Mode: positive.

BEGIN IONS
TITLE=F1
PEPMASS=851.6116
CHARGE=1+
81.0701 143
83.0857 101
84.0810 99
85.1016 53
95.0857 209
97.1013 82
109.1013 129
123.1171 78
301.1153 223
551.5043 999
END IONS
Fragment formulas: 109.1013 C8H13+, 95.0857 C7H11+, 83.0857 C6H11+, 81.0701 C6H9+. Tentatively CCCCCCCCCCCCCCCCC(=O)OCC(COP(=O)(O)OCC(O)COC(=O)C(N)CCCCN)OC(=O)CCCCCCCCCCCCCC or a related isomer (C44H87N2O11P, [M+H]+). RT = 5.6 min.
Structure candidates for C44H87N2O11P [M+H]+, most likely first: 0.29 CCC(C)CCCCCCCCCCCCC(=O)OCC(COP(=O)(O)OCC(O)COC(=O)C(N)CCCCN)OC(=O)CCCCCCCCCCC(C)CC | 0.17 CCCCCCCCCCCCCCCC(=O)OCC(COP(=O)(O)OCC(O)COC(=O)C(N)CCCCN)OC(=O)CCCCCCCCCCCCCCC | 0.13 CCCCCCCCCCCCCCCCC(=O)OCC(COP(=O)(O)OCC(O)COC(=O)C(N)CCCCN)OC(=O)CCCCCCCCCCCCCC | 0.41 none of these

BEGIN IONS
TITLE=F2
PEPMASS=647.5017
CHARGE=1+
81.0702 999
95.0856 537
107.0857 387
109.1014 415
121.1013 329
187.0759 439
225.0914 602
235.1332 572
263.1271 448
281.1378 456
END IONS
Ranked ion formulas (unconfirmed): C36H72O7P+ (100% of fragment height); C38H67N2O6+ (100% of fragment height). The first would be C36H71O7P as [M+H]+. Assuming C36H72O7P+: fragment formulas: 235.1332 C14H19O3+, 81.0702 C6H9+. RT = 5.9 min

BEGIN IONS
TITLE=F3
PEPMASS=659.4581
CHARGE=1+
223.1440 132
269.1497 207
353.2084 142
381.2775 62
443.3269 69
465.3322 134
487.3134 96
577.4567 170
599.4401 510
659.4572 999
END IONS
Assigned ions: 487.3134 C26H44N2NaO5+, 381.2775 C24H38NaO2+, 269.1497 C13H21N2O4+, 223.1440 C12H19N2O2+. Ion C36H64N2NaO7+, likely [M+Na]+ of C36H64N2O7; structure open. RT = 5.9 min

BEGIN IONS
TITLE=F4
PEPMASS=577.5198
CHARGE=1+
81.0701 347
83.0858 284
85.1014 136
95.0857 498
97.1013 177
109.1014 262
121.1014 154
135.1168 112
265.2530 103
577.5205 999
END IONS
Fragments: 95.0857 C7H11+, 81.0701 C6H9+. Ion formula probably C37H69O4+. RT = 5.4 min

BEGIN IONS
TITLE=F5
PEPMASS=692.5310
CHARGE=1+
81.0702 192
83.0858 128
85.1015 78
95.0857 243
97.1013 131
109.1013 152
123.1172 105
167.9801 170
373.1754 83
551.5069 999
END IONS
Low-mass fragments fit 109.1013 C8H13+, 97.1013 C7H13+, 95.0857 C7H11+, 83.0858 C6H11+, 81.0702 C6H9+. RT = 5.6 min

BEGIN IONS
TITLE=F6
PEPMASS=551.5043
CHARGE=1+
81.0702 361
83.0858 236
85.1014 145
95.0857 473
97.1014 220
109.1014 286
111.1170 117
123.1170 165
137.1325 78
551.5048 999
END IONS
Main product ions: 95.0857 C7H11+, 81.0702 C6H9+. Ion formula probably C35H67O4+. Class: Glycerolipids. RT = 5.6 min

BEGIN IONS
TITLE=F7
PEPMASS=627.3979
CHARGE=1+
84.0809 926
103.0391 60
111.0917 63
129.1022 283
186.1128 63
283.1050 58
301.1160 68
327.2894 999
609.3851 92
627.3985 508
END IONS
Ranked ion formulas (unconfirmed): C31H55N4O9+ (95% of fragment height); C34H56N2NaO7+ (100% of fragment height). The first would be C31H54N4O9 as [M+H]+. Assuming C31H55N4O9+: fragments: 327.2894 C20H39O3+, 129.1022 C6H13N2O+, 84.0809 C5H10N+. RT = 5.3 min

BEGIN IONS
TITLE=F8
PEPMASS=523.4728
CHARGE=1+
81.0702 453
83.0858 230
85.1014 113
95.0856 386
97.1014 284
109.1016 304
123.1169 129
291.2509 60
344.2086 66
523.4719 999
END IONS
Main product ions: 109.1016 C8H13+, 95.0856 C7H11+, 81.0702 C6H9+. Ion formula probably C33H63O4+. RT = 5.7 min

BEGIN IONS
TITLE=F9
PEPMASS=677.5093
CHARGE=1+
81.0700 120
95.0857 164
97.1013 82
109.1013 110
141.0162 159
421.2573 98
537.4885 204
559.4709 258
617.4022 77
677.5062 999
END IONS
Main product ions: 141.0162 C4H6NaO4+, 95.0857 C7H11+. Ion formula probably C37H70N2NaO7+. RT = 5.9 min

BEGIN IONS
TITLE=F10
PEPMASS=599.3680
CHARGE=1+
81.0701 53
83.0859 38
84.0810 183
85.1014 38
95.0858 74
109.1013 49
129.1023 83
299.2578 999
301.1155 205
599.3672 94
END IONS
Low-mass fragments fit 95.0858 C7H11+, 84.0810 C5H10N+, 81.0701 C6H9+. RT = 5.4 min

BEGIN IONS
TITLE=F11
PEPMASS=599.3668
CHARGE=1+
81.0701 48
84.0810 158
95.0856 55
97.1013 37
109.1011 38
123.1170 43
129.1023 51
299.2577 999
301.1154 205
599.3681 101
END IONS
Ranked ion formulas (unconfirmed): C29H51N4O9+ (96% of fragment height). Low-mass fragments fit 95.0856 C7H11+, 84.0810 C5H10N+. RT = 5.2 min

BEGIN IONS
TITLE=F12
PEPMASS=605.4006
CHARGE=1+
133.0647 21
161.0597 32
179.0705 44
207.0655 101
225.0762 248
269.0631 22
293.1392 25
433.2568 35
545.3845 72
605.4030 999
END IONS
Main product ions: 433.2568 C23H38NaO6+, 225.0762 C11H13O5+, 207.0655 C11H11O4+, 179.0705 C10H11O3+. Ion formula probably C33H58NaO8+. RT = 6.2 min

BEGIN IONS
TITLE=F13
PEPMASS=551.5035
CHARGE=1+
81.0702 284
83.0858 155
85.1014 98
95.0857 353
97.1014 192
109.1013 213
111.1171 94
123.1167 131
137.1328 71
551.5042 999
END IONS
Ion formula probably C35H67O4+. Class: Glycerolipids. RT = 5.7 min

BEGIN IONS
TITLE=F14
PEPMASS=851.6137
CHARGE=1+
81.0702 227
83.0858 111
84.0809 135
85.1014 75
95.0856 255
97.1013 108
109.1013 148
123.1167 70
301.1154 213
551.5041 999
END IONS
Main product ions: 109.1013 C8H13+, 95.0856 C7H11+, 81.0702 C6H9+. Tentatively CCCCCCCCCCCCCCCCC(=O)OCC(COP(=O)(O)OCC(O)COC(=O)C(N)CCCCN)OC(=O)CCCCCCCCCCCCCC or a related isomer (C44H87N2O11P, [M+H]+). RT = 5.5 min.
Structure candidates for C44H87N2O11P [M+H]+, most likely first: 0.29 CCC(C)CCCCCCCCCCCCC(=O)OCC(COP(=O)(O)OCC(O)COC(=O)C(N)CCCCN)OC(=O)CCCCCCCCCCC(C)CC | 0.17 CCCCCCCCCCCCCCCC(=O)OCC(COP(=O)(O)OCC(O)COC(=O)C(N)CCCCN)OC(=O)CCCCCCCCCCCCCCC | 0.13 CCCCCCCCCCCCCCCCC(=O)OCC(COP(=O)(O)OCC(O)COC(=O)C(N)CCCCN)OC(=O)CCCCCCCCCCCCCC | 0.41 none of these

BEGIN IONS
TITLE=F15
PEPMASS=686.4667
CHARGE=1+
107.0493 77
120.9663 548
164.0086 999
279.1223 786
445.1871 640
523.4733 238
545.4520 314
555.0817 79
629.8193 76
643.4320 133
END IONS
Ion formula probably C40H64NO8+. A better scan would help confirm this. RT = 5.7 min

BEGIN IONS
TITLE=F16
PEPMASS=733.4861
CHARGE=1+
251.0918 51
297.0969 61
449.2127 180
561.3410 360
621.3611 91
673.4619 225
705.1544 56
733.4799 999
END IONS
Ranked ion formulas (unconfirmed): C37H69N2O12+ (91% of fragment height). RT = 6.2 min

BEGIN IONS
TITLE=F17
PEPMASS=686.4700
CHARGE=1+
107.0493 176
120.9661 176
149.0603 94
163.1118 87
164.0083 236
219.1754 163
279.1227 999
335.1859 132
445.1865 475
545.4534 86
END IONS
Ion C35H70NNaO8P+, likely [M+Na]+ of C35H70NO8P; structure open. Class: Glycerophospholipids. A better scan would help confirm this. RT = 5.7 min

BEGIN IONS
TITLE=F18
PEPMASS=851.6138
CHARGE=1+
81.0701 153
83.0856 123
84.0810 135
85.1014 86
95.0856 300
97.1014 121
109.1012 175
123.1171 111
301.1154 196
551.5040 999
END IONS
Assigned ions: 109.1012 C8H13+, 95.0856 C7H11+, 84.0810 C5H10N+, 81.0701 C6H9+. Tentatively CCCCCCCCCCCCCCCCC(=O)OCC(COP(=O)(O)OCC(O)COC(=O)C(N)CCCCN)OC(=O)CCCCCCCCCCCCCC or a related isomer (C44H87N2O11P, [M+H]+). Class: Glycerophospholipids. RT = 5.3 min.
Structure candidates for C44H87N2O11P [M+H]+, most likely first: 0.29 CCC(C)CCCCCCCCCCCCC(=O)OCC(COP(=O)(O)OCC(O)COC(=O)C(N)CCCCN)OC(=O)CCCCCCCCCCC(C)CC | 0.17 CCCCCCCCCCCCCCCC(=O)OCC(COP(=O)(O)OCC(O)COC(=O)C(N)CCCCN)OC(=O)CCCCCCCCCCCCCCC | 0.13 CCCCCCCCCCCCCCCCC(=O)OCC(COP(=O)(O)OCC(O)COC(=O)C(N)CCCCN)OC(=O)CCCCCCCCCCCCCC | 0.41 none of these

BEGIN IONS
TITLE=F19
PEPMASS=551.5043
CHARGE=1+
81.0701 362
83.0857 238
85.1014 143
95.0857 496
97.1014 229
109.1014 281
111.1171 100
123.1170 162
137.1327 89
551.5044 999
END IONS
Peaks explained: 109.1014 C8H13+, 95.0857 C7H11+, 81.0701 C6H9+. Ion formula probably C35H67O4+. RT = 5.5 min

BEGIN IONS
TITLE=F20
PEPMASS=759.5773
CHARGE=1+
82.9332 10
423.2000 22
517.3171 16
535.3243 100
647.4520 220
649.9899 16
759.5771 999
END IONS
Ranked ion formulas (unconfirmed): C46H79O8+ (82% of fragment height). The first would be C46H78O8 as [M+H]+. Assuming C46H79O8+: assigned ions: 647.4520 C38H63O8+, 535.3243 C30H47O8+, 517.3171 C30H45O7+, 423.2000 C22H31O8+. RT = 5.9 min

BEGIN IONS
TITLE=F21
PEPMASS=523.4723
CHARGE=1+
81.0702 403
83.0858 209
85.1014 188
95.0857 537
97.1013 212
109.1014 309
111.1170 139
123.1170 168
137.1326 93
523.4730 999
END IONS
Assigned ions: 109.1014 C8H13+, 97.1013 C7H13+, 95.0857 C7H11+, 85.1014 C6H13+, 83.0858 C6H11+, 81.0702 C6H9+. Ion formula probably C33H63O4+. RT = 5.6 min

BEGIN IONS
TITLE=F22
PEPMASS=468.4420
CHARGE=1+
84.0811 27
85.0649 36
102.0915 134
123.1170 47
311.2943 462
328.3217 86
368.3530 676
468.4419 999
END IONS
Main product ions: 368.3530 C23H46NO2+, 311.2943 C20H39O2+. [M+H]+ of C29H57NO3; probably CCCCCCCCCCCCCCCCCC(=O)OCCN1C(C)(C)CC(O)CC1(C)C or a near isomer. Class: Fatty Acyls. RT = 5.9 min.
Structure candidates for C29H57NO3 [M+H]+, most likely first: 0.71 CCCCCCCCCCCCCCCCCC(=O)OCCN1C(C)(C)CC(O)CC1(C)C | 0.29 none of these

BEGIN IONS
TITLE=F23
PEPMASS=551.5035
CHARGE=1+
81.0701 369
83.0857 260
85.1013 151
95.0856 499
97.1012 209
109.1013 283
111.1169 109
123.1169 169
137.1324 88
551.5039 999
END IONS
Main product ions: 109.1013 C8H13+, 95.0856 C7H11+, 83.0857 C6H11+, 81.0701 C6H9+. Ion formula probably C35H67O4+. RT = 5.3 min

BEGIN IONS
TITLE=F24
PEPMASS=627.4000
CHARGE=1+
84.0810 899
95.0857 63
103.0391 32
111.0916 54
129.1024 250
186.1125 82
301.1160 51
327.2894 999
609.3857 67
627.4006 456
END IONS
Ranked ion formulas (unconfirmed): C36H55N2O7+ (93% of fragment height). Low-mass fragments fit 129.1024 C6H13N2O+, 111.0916 C6H11N2+, 95.0857 C7H11+, 84.0810 C5H10N+. RT = 5.2 min

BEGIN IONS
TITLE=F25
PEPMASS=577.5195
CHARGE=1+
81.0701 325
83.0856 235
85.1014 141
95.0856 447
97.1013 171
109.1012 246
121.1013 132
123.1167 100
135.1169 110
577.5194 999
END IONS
Assigned ions: 109.1012 C8H13+, 95.0856 C7H11+, 83.0856 C6H11+, 81.0701 C6H9+. Ion formula probably C37H69O4+. RT = 5.3 min

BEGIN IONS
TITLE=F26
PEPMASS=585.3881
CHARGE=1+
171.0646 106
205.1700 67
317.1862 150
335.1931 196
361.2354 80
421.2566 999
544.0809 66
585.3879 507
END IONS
Ion formula probably C32H54N2NaO6+. Another ion of the same compound would help confirm this. RT = 5.7 min

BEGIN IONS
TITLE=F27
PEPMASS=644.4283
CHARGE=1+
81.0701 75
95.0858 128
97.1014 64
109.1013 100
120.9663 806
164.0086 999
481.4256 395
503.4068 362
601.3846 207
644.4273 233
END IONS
Likely the lipid PE 27:0 (C32H64NO8P, [M+Na]+). Another ion of the same compound would help confirm this. RT = 5.5 min

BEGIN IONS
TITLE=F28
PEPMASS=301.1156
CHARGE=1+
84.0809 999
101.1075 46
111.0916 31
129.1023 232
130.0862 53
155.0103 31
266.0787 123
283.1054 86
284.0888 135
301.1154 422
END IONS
Peaks explained: 129.1023 C6H13N2O+, 84.0809 C5H10N+. Ion C9H22N2O7P+, likely [M+H]+ of C9H21N2O7P; structure open. RT = 5.2 min.
Structure candidates for C9H21N2O7P [M+H]+, most likely first: 0.18 NCCCCC(N)C(=O)OCC(O)COP(=O)(O)O (in silico) | 0.82 none of these

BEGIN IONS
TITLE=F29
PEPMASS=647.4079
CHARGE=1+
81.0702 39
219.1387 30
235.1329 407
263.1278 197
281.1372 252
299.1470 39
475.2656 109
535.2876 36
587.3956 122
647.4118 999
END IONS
Low-mass fragments fit 81.0702 C6H9+. RT = 6.0 min

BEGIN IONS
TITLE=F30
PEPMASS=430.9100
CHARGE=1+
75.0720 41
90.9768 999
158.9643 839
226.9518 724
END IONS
Reads as inorganic or metal-containing ion. RT = 6.4 min

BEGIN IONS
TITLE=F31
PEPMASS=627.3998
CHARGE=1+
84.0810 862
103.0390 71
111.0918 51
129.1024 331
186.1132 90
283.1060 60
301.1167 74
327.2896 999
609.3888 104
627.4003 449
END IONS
Ranked ion formulas (unconfirmed): C36H55N2O7+ (98% of fragment height). Mass differences fit H2O to 609.3888. Low-mass fragments fit 129.1024 C6H13N2O+, 111.0918 C6H11N2+, 103.0390 C4H7O3+, 84.0810 C5H10N+. RT = 5.5 min

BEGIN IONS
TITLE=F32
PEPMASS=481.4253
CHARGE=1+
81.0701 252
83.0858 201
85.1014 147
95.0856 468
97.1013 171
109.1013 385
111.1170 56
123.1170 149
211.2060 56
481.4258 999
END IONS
Main product ions: 109.1013 C8H13+, 95.0856 C7H11+, 81.0701 C6H9+. Ion formula probably C30H57O4+. RT = 5.4 min

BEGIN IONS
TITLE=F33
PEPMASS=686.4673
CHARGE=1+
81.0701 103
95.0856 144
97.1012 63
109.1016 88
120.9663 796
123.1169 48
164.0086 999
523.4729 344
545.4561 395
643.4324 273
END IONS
Low-mass fragments fit 109.1016 C8H13+, 97.1012 C7H13+, 95.0856 C7H11+, 81.0701 C6H9+. RT = 5.5 min

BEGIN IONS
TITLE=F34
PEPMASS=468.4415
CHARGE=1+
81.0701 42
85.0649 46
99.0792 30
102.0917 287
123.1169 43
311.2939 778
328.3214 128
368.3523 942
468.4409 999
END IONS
Fragments: 368.3523 C23H46NO2+, 328.3214 C20H42NO2+, 311.2939 C20H39O2+, 102.0917 C5H12NO+. [M+H]+ of C29H57NO3; probably CCCCCCCCCCCCCCCCCC(=O)OCCN1C(C)(C)CC(O)CC1(C)C or a near isomer. RT = 6.0 min.
Structure candidates for C29H57NO3 [M+H]+, most likely first: 0.71 CCCCCCCCCCCCCCCCCC(=O)OCCN1C(C)(C)CC(O)CC1(C)C | 0.29 none of these

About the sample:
Organism: Bacillus subtilis
Acquired on: Q Exactive
Study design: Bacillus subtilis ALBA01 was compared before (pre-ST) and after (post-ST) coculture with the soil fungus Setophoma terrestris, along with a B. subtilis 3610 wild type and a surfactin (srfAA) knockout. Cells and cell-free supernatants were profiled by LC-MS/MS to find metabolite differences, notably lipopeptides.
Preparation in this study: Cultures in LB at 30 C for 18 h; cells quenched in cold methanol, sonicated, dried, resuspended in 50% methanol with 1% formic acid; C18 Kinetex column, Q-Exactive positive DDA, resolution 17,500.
Medium: LB
Dataset: Bacilus subtilis fungus interaction II
